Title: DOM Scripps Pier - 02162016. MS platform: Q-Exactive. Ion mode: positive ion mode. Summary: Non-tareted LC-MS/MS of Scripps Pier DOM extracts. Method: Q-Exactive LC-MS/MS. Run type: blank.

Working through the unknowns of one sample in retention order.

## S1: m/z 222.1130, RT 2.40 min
Dominant [> 20 %] | 222.113 [C12H16NO3+ (precursor)] / 178.123 [C11H16NO+ loss of CO2] / 163.039 [C9H7O3+ loss of C3H9N] / 119.049 [C8H7O+]
Intermediate [5–20 %] | 163.075 [C10H11O2+ loss of C2H5NO] / 135.044 [C8H7O2+ loss of C4H9NO] / 91.054 [C7H7+]
Minor [≤ 5 %] | 176.856 / 145.065 [C10H9O+ loss of C2H7NO2] / 118.041 / 117.070 / 75.953
What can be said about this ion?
Likely formula C12H15NO3 ([M+H]+, ion C12H16NO3+).

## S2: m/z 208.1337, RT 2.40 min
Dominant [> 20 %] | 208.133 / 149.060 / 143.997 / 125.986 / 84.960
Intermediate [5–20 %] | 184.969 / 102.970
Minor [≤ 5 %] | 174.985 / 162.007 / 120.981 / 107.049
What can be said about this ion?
Best ion formula, uncertain: C12H18NO2+. Much of the strong signal is not assigned to this ion.

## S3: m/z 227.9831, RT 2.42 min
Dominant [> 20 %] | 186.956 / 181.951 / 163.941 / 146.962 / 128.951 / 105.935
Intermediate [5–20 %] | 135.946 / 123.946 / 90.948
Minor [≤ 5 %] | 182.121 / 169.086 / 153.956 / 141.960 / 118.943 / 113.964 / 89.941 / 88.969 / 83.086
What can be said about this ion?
Likely inorganic or metal-containing ion.

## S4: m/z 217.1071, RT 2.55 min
Dominant [> 20 %] | 217.107 [C10H17O5+ (precursor)] / 173.081 [C8H13O4+ loss of C2H4O] / 155.071 [C8H11O3+ loss of C2H6O2] / 111.044 [C6H7O2+]
Intermediate [5–20 %] | 199.097 [C10H15O4+ loss of H2O] / 129.070 / 129.055 [C6H9O3+ loss of C4H8O2] / 111.117 [C8H15+] / 101.060 [C5H9O2+] / 89.060 [C4H9O2+] / 83.049 [C5H7O+]
Minor [≤ 5 %] | 193.984 / 170.966 / 166.048 / 157.027 / 114.004 / 83.086
What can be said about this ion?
Tentatively Lactone G (AA-DEG), O=C1CCCCC(=O)OCCOCCO1 (C10H16O5, [M+H]+).
Chance of each structure: Lactone G (AA-DEG), O=C1CCCCC(=O)OCCOCCO1 as [M+H]+: 0.65; bis(2-hydroxyethyl) hexanedioate, O=C(CCCCC(=O)OCCO)OCCO as [M+H-H2O]+: 0.07; 6-[2-(2-hydroxyethoxy)ethoxy]-6-oxohexanoic acid, O=C(O)CCCCC(=O)OCCOCCO as [M+H-H2O]+: 0.06; something else: 0.22

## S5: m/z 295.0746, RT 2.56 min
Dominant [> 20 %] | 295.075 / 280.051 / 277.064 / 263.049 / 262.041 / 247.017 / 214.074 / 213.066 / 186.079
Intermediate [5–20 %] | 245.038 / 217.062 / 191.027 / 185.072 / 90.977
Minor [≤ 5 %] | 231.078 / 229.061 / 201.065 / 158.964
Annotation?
Precursor loses H2O to 277.064, CH4O to 263.049. Candidate ion formulas, none certain: C13H15N2O4S+ 0.64; C15H16ClO4+ 0.08. Top candidate: [M+H]+ of C13H14N2O4S. If C13H15N2O4S+: main product ions: 277.064 C13H13N2O3S+, 263.049 C12H11N2O3S+, 247.017 C11H7N2O3S+, 245.038 C12H9N2O2S+, 231.078 C12H11N2O3+, 229.061 C12H9N2O3+, 217.062 C11H9N2O3+, 213.066 C12H9N2O2+, 191.027 C9H7N2OS+, 185.072 C11H9N2O+. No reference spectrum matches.

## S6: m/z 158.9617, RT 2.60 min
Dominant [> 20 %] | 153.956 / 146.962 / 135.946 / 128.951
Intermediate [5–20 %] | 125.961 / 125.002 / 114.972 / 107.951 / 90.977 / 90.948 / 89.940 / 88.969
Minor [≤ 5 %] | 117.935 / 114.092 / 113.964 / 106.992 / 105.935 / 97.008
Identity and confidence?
Likely inorganic or metal-containing ion.

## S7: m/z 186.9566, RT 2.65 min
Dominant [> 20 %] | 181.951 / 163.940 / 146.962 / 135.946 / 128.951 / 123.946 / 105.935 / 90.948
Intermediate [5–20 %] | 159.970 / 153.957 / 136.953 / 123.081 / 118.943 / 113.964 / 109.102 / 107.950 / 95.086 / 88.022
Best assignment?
Likely inorganic or metal-containing ion.

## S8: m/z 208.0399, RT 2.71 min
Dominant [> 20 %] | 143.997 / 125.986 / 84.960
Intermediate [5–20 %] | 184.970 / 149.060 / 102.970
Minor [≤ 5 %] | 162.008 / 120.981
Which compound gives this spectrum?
Reads as calcium adduct ion (CaC7H10N3O2+).

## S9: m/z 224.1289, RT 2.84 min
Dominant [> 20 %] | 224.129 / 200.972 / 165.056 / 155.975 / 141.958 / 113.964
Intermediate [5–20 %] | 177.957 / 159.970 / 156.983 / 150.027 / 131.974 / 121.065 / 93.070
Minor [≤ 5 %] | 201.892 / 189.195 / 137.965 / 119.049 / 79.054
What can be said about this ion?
Best ion formula, uncertain: C12H18NO3+.

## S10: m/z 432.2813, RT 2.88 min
Dominant [> 20 %] | 415.255 [C18H39O10+ loss of NH3] / 177.113 [C8H17O4+] / 133.086 [C6H13O3+] / 89.060 [C4H9O2+]
Intermediate [5–20 %] | 412.150
Minor [≤ 5 %] | 269.310
What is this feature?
[M+NH4]+ of C18H38O10, probably Nonaethylene glycol, OCCOCCOCCOCCOCCOCCOCCOCCOCCO.
Chance of each structure for C18H38O10 [M+NH4]+: Nonaethylene glycol, OCCOCCOCCOCCOCCOCCOCCOCCOCCO: 0.87; something else: 0.13

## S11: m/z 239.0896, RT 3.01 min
Dominant [> 20 %] | 239.089 [C10H16NaO5+ (precursor)] / 163.076 [C10H11O2+ loss of H5NaO3] / 105.034 [C7H5O+] / 89.060 [C4H9O2+]
Intermediate [5–20 %] | 181.085 / 133.086 [C6H13O3+]
Minor [≤ 5 %] | 221.115 / 193.087 / 133.994
What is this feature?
Tentatively Lactone G (AA-DEG), O=C1CCCCC(=O)OCCOCCO1 (C10H16O5, [M+Na]+). This ion alone may not settle the call.

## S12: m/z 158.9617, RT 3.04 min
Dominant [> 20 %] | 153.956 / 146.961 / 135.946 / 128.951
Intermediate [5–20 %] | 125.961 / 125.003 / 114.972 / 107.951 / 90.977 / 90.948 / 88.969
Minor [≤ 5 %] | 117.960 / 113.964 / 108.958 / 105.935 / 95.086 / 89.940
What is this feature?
Likely inorganic or metal-containing ion.

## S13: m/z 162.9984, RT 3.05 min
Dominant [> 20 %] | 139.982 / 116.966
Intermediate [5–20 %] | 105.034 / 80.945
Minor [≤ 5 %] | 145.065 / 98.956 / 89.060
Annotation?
Likely inorganic or metal-containing ion.

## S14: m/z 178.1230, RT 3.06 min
Dominant [> 20 %] | 178.123 [C11H16NO+ (precursor)] / 119.049 [C8H7O+ loss of C3H9N]
Intermediate [5–20 %] | 91.054 [C7H7+ loss of C4H9NO]
Identity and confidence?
Ion formula C11H16NO+; adduct and structure open.

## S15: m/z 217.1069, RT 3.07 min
Dominant [> 20 %] | 217.106 [C10H17O5+ (precursor)] / 173.081 [C8H13O4+ loss of C2H4O] / 155.071 [C8H11O3+ loss of C2H6O2] / 111.044 [C6H7O2+]
Intermediate [5–20 %] | 199.096 [C10H15O4+ loss of H2O] / 129.055 [C6H9O3+ loss of C4H8O2] / 111.117 [C8H15+] / 101.060 [C5H9O2+] / 89.060 [C4H9O2+] / 83.049 [C5H7O+]
Minor [≤ 5 %] | 185.172 / 169.068 / 129.070 / 127.076 / 123.080 / 121.102 / 81.070 / 80.948
What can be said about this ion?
Tentatively Lactone G (AA-DEG), O=C1CCCCC(=O)OCCOCCO1 (C10H16O5, [M+H]+).
Chance of each structure: Lactone G (AA-DEG), O=C1CCCCC(=O)OCCOCCO1 as [M+H]+: 0.65; bis(2-hydroxyethyl) hexanedioate, O=C(CCCCC(=O)OCCO)OCCO as [M+H-H2O]+: 0.07; 6-[2-(2-hydroxyethoxy)ethoxy]-6-oxohexanoic acid, O=C(O)CCCCC(=O)OCCOCCO as [M+H-H2O]+: 0.06; something else: 0.22

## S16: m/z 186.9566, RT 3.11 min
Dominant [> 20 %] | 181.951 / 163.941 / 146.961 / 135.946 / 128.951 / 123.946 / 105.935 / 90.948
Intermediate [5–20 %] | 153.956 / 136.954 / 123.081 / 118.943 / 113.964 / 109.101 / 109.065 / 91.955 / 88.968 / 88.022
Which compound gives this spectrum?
Likely inorganic or metal-containing ion.

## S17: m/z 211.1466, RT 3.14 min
Dominant [> 20 %] | 211.145 [C11H19N2O2+ (precursor)] / 149.060 / 105.034 [C7H5O+] / 86.097 [C5H12N+]
Intermediate [5–20 %] | 183.149 [C10H19N2O+ loss of CO] / 128.951
Minor [≤ 5 %] | 204.994 / 193.122 / 180.109 / 153.092 [C9H13O2+ loss of C2H6N2] / 109.102 [C8H13+] / 95.086 [C7H11+] / 95.049 [C6H7O+] / 81.036 / 80.948
Identity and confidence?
Ion formula C11H19N2O2+; adduct and structure open. Likely class: Carboxylic acids and derivatives.

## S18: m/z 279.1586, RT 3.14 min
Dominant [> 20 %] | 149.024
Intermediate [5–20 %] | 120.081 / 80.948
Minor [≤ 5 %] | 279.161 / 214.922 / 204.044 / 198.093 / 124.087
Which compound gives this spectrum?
Candidate ion formulas, none certain: C10H24N4O3P+ 0.12. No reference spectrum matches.

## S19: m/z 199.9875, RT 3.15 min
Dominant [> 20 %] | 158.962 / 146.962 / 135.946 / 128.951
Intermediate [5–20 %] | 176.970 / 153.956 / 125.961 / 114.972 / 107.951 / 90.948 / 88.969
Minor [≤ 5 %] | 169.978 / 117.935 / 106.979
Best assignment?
Likely inorganic or metal-containing ion.

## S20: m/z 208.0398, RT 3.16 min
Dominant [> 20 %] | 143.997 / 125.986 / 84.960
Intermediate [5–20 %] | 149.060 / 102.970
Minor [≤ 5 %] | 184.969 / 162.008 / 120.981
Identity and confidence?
Reads as calcium adduct ion (CaC7H10N3O2+).

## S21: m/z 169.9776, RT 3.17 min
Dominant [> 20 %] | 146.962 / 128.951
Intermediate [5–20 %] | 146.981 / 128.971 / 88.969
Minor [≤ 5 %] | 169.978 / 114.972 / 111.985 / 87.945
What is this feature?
Likely inorganic or metal-containing ion.

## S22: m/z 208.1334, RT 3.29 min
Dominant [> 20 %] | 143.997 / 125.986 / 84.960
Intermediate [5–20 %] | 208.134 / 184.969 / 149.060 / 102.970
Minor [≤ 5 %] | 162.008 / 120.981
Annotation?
Best ion formula, uncertain: C12H18NO2+. Much of the strong signal is not assigned to this ion.

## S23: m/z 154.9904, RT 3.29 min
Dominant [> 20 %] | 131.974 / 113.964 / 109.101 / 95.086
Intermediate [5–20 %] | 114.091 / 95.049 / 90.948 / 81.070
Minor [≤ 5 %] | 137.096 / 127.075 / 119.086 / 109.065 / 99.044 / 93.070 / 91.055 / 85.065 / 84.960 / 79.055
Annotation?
Reads as iron adduct ion (FeC4H7N2O+).

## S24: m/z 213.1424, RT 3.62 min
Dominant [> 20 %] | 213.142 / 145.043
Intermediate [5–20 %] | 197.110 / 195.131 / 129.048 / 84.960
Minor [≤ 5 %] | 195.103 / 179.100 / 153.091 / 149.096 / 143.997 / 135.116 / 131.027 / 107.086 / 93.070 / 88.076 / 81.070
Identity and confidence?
Precursor loses H2O to 195.131. Formula: undetermined. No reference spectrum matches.

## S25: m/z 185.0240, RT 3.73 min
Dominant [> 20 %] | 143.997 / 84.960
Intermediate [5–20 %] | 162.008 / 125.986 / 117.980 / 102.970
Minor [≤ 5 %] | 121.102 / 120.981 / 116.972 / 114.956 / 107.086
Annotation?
Reads as calcium adduct ion (CaC5H9N2O3+).
